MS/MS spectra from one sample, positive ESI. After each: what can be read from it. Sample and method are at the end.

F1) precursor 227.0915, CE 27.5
55.0188:7[C3H3O+] 65.0396:7[C5H5+] 67.0552:8[C5H7+] 73.0293:36[C3H5O2+] 79.0550:7[C6H7+] 85.0655:22[C5H9O+] 93.0705:7[C7H9+] 123.0443:10[C7H7O2+] 131.0859:14[C10H11+] 140.0470:49[C7H8O3+•] 149.0964:14[C10H13O+] 155.0705:59[C8H11O3+] 167.1070:7 181.0497:100[C9H9O4+] 191.1069:14 209.0813:18[C11H13O4+] 209.1173:12 227.0917:13[C11H15O5+ (precursor)]
ID: Tentatively COc1cc(C(=O)CCO)cc(OC)c1O (C11H14O5, [M+H]+). Likely class: Organooxygen compounds.
Ranked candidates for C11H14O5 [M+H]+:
COc1cc(C(=O)CCO)cc(OC)c1O (0.65)
none of these (0.35)

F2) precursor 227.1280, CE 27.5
55.0551:23[C4H7+] 67.0551:30[C5H7+] 69.0706:14[C5H9+] 79.0550:40[C6H7+] 81.0706:31[C6H9+] 83.0863:19[C6H11+] 91.0550:21[C7H7+] 93.0705:48[C7H9+] 95.0862:54[C7H11+] 107.0496:17[C7H7O+] 107.0860:33[C8H11+] 121.1014:19[C9H13+] 135.1171:66[C10H15+] 145.1015:36[C11H13+] 163.1121:90[C11H15O+] 167.0707:26[C9H11O3+] 181.1222:23[C11H17O2+] 227.1277:100[C12H19O4+ (precursor)]
ID: C12H19O4+; most likely C12H18O4 as [M+H]+. No structure assigned.

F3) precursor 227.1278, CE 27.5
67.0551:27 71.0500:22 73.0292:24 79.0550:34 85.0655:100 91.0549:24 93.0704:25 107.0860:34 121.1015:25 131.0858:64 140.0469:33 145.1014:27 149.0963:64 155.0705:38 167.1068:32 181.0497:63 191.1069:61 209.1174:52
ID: Mass differences fit H2O to 209.1174, 2 H2O to 191.1069, C2H4O2 to 167.1068. Small ions: 155.0705 C8H11O3+, 149.0963 C10H13O+, 121.1015 C9H13+, 107.0860 C8H11+, 93.0704 C7H9+, 91.0549 C7H7+. No formula scored well. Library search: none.

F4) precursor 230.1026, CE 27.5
55.0188:10[C3H3O+] 56.9658:5 67.0551:14[C5H7+] 69.0344:6[C4H5O+] 72.0452:4[C3H6NO+] 73.0292:17[C3H5O2+] 84.0815:100[C5H10N+] 86.0972:4[C5H12N+] 95.0499:16[C6H7O+] 98.9760:4 100.0399:26[C4H6NO2+] 101.0239:38[C4H5O3+] 113.0602:23[C6H9O2+] 130.0865:18[C6H12NO2+] 166.0867:20[C9H12NO2+] 184.0971:20[C9H14NO3+] 212.0921:15[C10H14NO4+] 230.1024:15[C10H16NO5+ (precursor)]
ID: C10H16NO5+; most likely C10H15NO5 as [M+H]+. No structure assigned. Likely class: Carboxylic acids and derivatives.
Ranked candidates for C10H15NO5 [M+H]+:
C=C(C)CC(NC(=O)CCC(=O)O)C(=O)O (in silico) (0.13)
CC=CCC(NC(=O)CCC(=O)O)C(=O)O (in silico) (0.03)
none of these (0.84)

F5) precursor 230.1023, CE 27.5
55.0551:16[C4H7+] 57.0345:2 59.0500:6[C3H7O+] 72.0816:19[C4H10N+] 73.0656:3 83.0499:2 84.0451:5[C4H6NO+] 84.0814:1 85.0291:8[C4H5O2+] 94.0658:1 98.0609:2 98.9759:1 101.0603:4 102.0556:2 130.0501:8[C5H8NO3+] 156.1019:1 184.0970:100[C9H14NO3+] 230.1025:37[C10H16NO5+ (precursor)]
ID: C10H16NO5+; most likely C10H15NO5 as [M+H]+. No structure assigned. Likely class: Carboxylic acids and derivatives.
Ranked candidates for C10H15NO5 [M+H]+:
CC(C)C(C(=O)O)N1C(=O)CCC1C(=O)O (in silico) (0.16)
CC(C)C(C(=O)O)N1CC(C(=O)O)CC1=O (0.05)
none of these (0.79)

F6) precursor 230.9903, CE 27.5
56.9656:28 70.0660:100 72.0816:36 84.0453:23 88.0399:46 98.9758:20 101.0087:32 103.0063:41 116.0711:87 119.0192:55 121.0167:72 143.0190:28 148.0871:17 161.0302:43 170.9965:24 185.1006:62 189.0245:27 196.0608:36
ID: No formula scored well. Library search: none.

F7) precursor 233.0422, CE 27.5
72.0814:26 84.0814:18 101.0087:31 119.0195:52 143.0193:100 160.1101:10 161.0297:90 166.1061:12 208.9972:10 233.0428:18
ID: Small ions: 84.0814 C5H10N+, 72.0814 C4H10N+. No formula scored well. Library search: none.

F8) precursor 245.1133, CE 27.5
55.0552:2 56.0504:3 70.0660:100[C4H8N+] 70.0968:2 70.1008:2 72.0816:7[C4H10N+] 84.0451:78[C4H6NO+] 98.0607:2 99.0448:3 102.0556:3 116.0710:79[C5H10NO2+] 130.0501:19[C5H8NO3+] 154.0868:2 182.0814:19[C9H12NO3+] 184.0978:3 199.1090:2 228.0867:12[C10H14NO5+] 245.1134:9[C10H17N2O5+ (precursor)]
ID: C10H17N2O5+; most likely C10H16N2O5 as [M+H]+. No structure assigned. Likely class: Carboxylic acids and derivatives.

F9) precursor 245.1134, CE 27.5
56.0504:5[C3H6N+] 70.0660:100[C4H8N+] 71.0503:2 72.0816:9[C4H10N+] 84.0451:93[C4H6NO+] 85.0295:1 98.0607:3 99.0448:3 102.0555:2 116.0710:77[C5H10NO2+] 130.0502:19[C5H8NO3+] 136.0765:2 154.0866:2 182.0815:17[C9H12NO3+] 184.0972:3 199.1096:1 228.0868:14[C10H14NO5+] 245.1137:9[C10H17N2O5+ (precursor)]
ID: C10H17N2O5+; most likely C10H16N2O5 as [M+H]+. No structure assigned. Likely class: Carboxylic acids and derivatives.

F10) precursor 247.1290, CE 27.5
55.0552:8[C4H7+] 56.0503:3 72.0816:100[C4H10N+ valine immonium] 84.0451:64[C4H6NO+] 102.0557:1 118.0867:56[C5H12NO2+ from *NC(C(=O)O)C(C)C] 130.0502:11[C5H8NO3+ from *C(=O)CCC(N)C(=O)O] 138.0917:1 156.1022:4 184.0972:18[C9H14NO3+] 230.1026:13[C10H16NO5+] 247.1293:12[C10H19N2O5+ (precursor)]
ID: Likely gamma-glutamylvaline, CC(C)C(NC(=O)CCC(N)C(=O)O)C(=O)O (C10H18N2O5, [M+H]+). Likely class: Carboxylic acids and derivatives.
Ranked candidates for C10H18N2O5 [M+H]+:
gamma-glutamylvaline, CC(C)C(NC(=O)CCC(N)C(=O)O)C(=O)O (0.71)
2-amino-5-[[(1S)-1-carboxybutyl]amino]-5-oxopentanoic acid, CCCC(NC(=O)CCC(N)C(=O)O)C(=O)O (0.04)
none of these (0.25)

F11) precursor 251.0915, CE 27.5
98.9847:100 128.0621:8 129.0701:23[C10H9+] 144.0569:6 155.0494:8[C11H7O+] 157.0652:7[C11H9O+] 158.0728:7 172.0518:8 174.0677:39[C11H10O2+•] 175.0753:13[C11H11O2+] 187.0755:27[C12H11O2+] 189.0910:31[C12H13O2+] 191.0857:8 215.0702:17[C13H11O3+] 221.0958:7 222.1035:7 233.0808:69[C13H13O4+] 236.1191:9
ID: C13H15O5+; most likely C13H14O5 as [M+H]+. No structure assigned.
Ranked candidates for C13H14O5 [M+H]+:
Citrinin, CC1=C2C(=COC(C)C2C)C(=O)C(C(=O)O)=C1O (0.33)
none of these (0.67)

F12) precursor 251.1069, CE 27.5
69.0343:3[C4H5O+] 98.9847:45 145.0284:3[C9H5O2+] 177.0553:5 181.0649:4[C13H9O+] 195.0806:4[C14H11O+] 205.1014:4[C16H13+] 208.0883:8[C15H12O+•] 218.0728:10[C16H10O+•] 219.0807:5[C16H11O+] 221.0600:17[C15H9O2+] 222.0677:16[C15H10O2+•] 223.0759:9[C15H11O2+] 223.1119:11[C16H15O+] 233.0966:8[C17H13O+] 235.0757:6[C16H11O2+] 236.0834:43[C16H12O2+•] 251.1061:100[C17H15O2+ (precursor)]
ID: Ion formula C17H15O2+; adduct and structure open.

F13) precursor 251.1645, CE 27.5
71.0500:50[C4H7O+] 93.0705:13[C7H9+] 95.0498:14[C6H7O+] 95.0860:14[C7H11+] 98.9848:100 107.0860:15[C8H11+] 109.1016:14[C8H13+] 119.0859:23[C9H11+] 121.1017:19[C9H13+] 125.0600:22[C7H9O2+] 137.0963:29[C9H13O+] 145.1014:14[C11H13+] 147.0806:35[C10H11O+] 163.1120:48[C11H15O+] 179.1432:20[C12H19O+] 181.1226:17[C11H17O2+] 233.1539:35[C15H21O2+] 251.1645:67[C15H23O3+ (precursor)]
ID: C15H23O3+; most likely C15H22O3 as [M+H]+. No structure assigned.

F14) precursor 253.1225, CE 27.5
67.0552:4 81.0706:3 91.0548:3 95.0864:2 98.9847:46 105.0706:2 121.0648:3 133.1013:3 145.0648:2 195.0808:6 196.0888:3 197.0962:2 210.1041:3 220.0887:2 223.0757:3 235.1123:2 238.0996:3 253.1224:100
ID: Ion formula C17H17O2+; adduct and structure open.

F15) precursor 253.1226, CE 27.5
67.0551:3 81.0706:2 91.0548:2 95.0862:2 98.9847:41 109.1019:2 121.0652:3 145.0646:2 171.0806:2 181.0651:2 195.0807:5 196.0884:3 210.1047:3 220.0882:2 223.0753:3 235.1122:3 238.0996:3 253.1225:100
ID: Ion formula C17H17O2+; adduct and structure open.

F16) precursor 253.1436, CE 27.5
55.0187:9[C3H3O+] 55.0552:7[C4H7+] 67.0551:38[C5H7+] 69.0707:9[C5H9+] 79.0550:14[C6H7+] 81.0707:35[C6H9+] 83.0499:7[C5H7O+] 91.0549:31[C7H7+] 93.0707:10[C7H9+] 95.0859:7[C7H11+] 98.9848:100 105.0704:24[C8H9+] 107.0861:23[C8H11+] 109.1017:38[C8H13+] 123.1169:7[C9H15+] 133.1014:55[C10H13+] 151.1117:24[C10H15O+] 253.1435:100[C14H21O4+ (precursor)]
ID: Ion formula C14H21O4+; adduct and structure open.

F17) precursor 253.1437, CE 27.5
55.0188:10[C3H3O+] 55.0551:7[C4H7+] 67.0552:38[C5H7+] 69.0708:9[C5H9+] 79.0551:15[C6H7+] 81.0707:36[C6H9+] 83.0499:7[C5H7O+] 91.0550:31[C7H7+] 93.0707:11[C7H9+] 95.0861:7[C7H11+] 98.9848:100 105.0705:23[C8H9+] 107.0861:19[C8H11+] 109.1017:40[C8H13+] 123.1171:8[C9H15+] 133.1014:47[C10H13+] 151.1121:29[C10H15O+] 253.1436:94[C14H21O4+ (precursor)]
ID: Ion formula C14H21O4+; adduct and structure open.

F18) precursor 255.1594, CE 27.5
55.0552:30[C4H7+] 57.0345:55[C3H5O+] 67.0551:75[C5H7+] 69.0708:26[C5H9+] 79.0550:75[C6H7+] 81.0707:35[C6H9+] 83.0499:18[C5H7O+] 91.0549:28[C7H7+] 93.0706:76[C7H9+] 97.0655:24[C6H9O+] 97.1018:21[C7H13+] 98.9848:15 107.0861:54[C8H11+] 135.1171:100[C10H15+] 145.1013:16[C11H13+] 163.1122:14[C11H15O+] 181.1224:20[C11H17O2+] 255.1585:36[C14H23O4+ (precursor)]
ID: C14H23O4+; most likely C14H22O4 as [M+H]+. No structure assigned.

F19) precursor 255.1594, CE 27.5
55.0551:38[C4H7+] 57.0344:56[C3H5O+] 67.0551:92[C5H7+] 69.0708:35[C5H9+] 71.0500:19[C4H7O+] 79.0550:78[C6H7+] 81.0706:50[C6H9+] 83.0498:24[C5H7O+] 91.0548:36[C7H7+] 93.0705:93[C7H9+] 95.0861:26[C7H11+] 97.0653:28[C6H9O+] 97.1018:21[C7H13+] 98.9848:43 107.0860:52[C8H11+] 135.1171:100[C10H15+] 163.1118:18[C11H15O+] 255.1601:30[C14H23O4+ (precursor)]
ID: C14H23O4+; most likely C14H22O4 as [M+H]+. No structure assigned.

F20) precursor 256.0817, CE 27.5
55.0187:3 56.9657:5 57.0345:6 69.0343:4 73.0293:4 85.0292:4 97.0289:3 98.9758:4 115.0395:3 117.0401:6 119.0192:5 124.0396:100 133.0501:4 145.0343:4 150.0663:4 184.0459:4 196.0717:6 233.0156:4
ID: Mass differences fit C5H8O4 to 124.0396. Small ions: 124.0396 C6H6NO2+. Candidate ion formulas, none certain: C11H14NO6+ (32% of fragment height). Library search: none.

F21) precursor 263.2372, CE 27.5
55.0551:15[C4H7+] 57.0708:11[C4H9+] 67.0551:81[C5H7+] 69.0708:16[C5H9+] 79.0550:20[C6H7+] 81.0707:100[C6H9+] 83.0863:14[C6H11+] 91.0549:19[C7H7+] 93.0705:23[C7H9+] 95.0862:83[C7H11+] 105.0705:11[C8H9+] 107.0860:13[C8H11+] 109.1017:42[C8H13+] 121.1015:14[C9H13+] 123.1172:19[C9H15+] 133.1014:14[C10H13+] 245.2267:29[C18H29+] 263.2372:61[C18H31O+ (precursor)]
ID: Ion formula C18H31O+; adduct and structure open. Likely class: Fatty Acyls.

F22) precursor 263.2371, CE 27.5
55.0551:16[C4H7+] 67.0551:90[C5H7+] 69.0707:19[C5H9+] 79.0550:25[C6H7+] 81.0706:100[C6H9+] 83.0863:14[C6H11+] 91.0549:17[C7H7+] 93.0705:23[C7H9+] 95.0862:87[C7H11+] 105.0704:12[C8H9+] 107.0860:12[C8H11+] 109.1017:45[C8H13+] 119.0859:11[C9H11+] 121.1015:18[C9H13+] 123.1172:19[C9H15+] 133.1014:14[C10H13+] 245.2267:32[C18H29+] 263.2372:69[C18H31O+ (precursor)]
ID: Ion formula C18H31O+; adduct and structure open. Likely class: Fatty Acyls.

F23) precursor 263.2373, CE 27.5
55.0552:14[C4H7+] 67.0551:89[C5H7+] 69.0707:17[C5H9+] 79.0550:20[C6H7+] 81.0706:100[C6H9+] 83.0863:14[C6H11+] 91.0549:16[C7H7+] 93.0705:23[C7H9+] 95.0862:82[C7H11+] 105.0704:12[C8H9+] 107.0861:15[C8H11+] 109.1017:40[C8H13+] 119.0859:11[C9H11+] 121.1016:17[C9H13+] 123.1171:19[C9H15+] 133.1015:14[C10H13+] 245.2267:31[C18H29+] 263.2372:67[C18H31O+ (precursor)]
ID: Ion formula C18H31O+; adduct and structure open. Likely class: Fatty Acyls.

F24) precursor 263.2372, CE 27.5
55.0552:19[C4H7+] 67.0551:100[C5H7+] 69.0707:19[C5H9+] 79.0550:25[C6H7+] 81.0707:99[C6H9+] 83.0862:17[C6H11+] 91.0548:22[C7H7+] 93.0706:27[C7H9+] 95.0862:92[C7H11+] 105.0704:13[C8H9+] 107.0861:16[C8H11+] 109.1017:39[C8H13+] 119.0860:13[C9H11+] 121.1016:19[C9H13+] 123.1173:20[C9H15+] 133.1016:18[C10H13+] 245.2269:27[C18H29+] 263.2374:71[C18H31O+ (precursor)]
ID: Ion formula C18H31O+; adduct and structure open. Likely class: Fatty Acyls.

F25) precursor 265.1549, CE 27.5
55.0552:14[C4H7+] 56.9657:4 69.0344:2 72.0816:100[C4H10N+] 81.0343:4[C5H5O+] 85.0292:2 86.0971:2 98.9760:5 105.0339:2 109.0292:2 116.9861:3 120.0812:16[C8H10N+] 121.0288:5[C7H5O2+] 122.0715:7 147.0441:3 166.0866:10[C9H12NO2+] 167.0704:7[C9H11O3+] 265.1542:9[C14H21N2O3+ (precursor)]
ID: Likely Valylphenylalanine, CC(C)C(N)C(=O)NC(Cc1ccccc1)C(=O)O or a close isomer (C14H20N2O3, [M+H]+). Likely class: Carboxylic acids and derivatives.
Ranked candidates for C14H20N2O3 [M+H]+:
Valylphenylalanine, CC(C)C(N)C(=O)NC(Cc1ccccc1)C(=O)O (0.74)
none of these (0.26)

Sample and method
Source given for the study: Juncus setchuensis
MS platform: Q Exactive
Dataset: Reference metabolome of Juncus setchuensis, several tissues, redundant spectra removed
